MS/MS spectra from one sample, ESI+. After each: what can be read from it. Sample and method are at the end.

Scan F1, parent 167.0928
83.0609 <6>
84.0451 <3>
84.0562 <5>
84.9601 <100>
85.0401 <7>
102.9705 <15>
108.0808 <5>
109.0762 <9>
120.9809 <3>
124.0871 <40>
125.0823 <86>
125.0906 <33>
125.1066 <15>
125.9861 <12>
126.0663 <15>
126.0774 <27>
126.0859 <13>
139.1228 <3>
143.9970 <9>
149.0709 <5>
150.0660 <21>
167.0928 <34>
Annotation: Ion C7H11N4O+, likely [M+H]+ of C7H10N4O; structure open. Observed at 725 s.

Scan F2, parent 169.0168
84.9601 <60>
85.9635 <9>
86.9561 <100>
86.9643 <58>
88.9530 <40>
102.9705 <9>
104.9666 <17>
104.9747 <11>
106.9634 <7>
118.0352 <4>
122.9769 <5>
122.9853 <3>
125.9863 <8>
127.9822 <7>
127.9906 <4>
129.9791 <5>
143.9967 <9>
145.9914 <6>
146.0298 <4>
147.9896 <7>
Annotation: Likely inorganic or metal-containing ion. Observed at 741 s.

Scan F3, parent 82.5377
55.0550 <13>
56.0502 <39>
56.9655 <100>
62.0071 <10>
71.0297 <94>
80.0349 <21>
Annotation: No confident formula. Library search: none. Observed at 749 s.

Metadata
MS platform: Q Exactive Plus
This injection: method: C18 reverse phase, positive mode, Q Exactive Plus; material: backyard soil; setting: city: Ladera Ranch; extract: methanol/dichloromethane/ethyl acetate/acetonitrile 1:1:1:1; state: CA
Study: Universtiy of Oklahoma USA soils 2019
Keywords: soil, citizen science
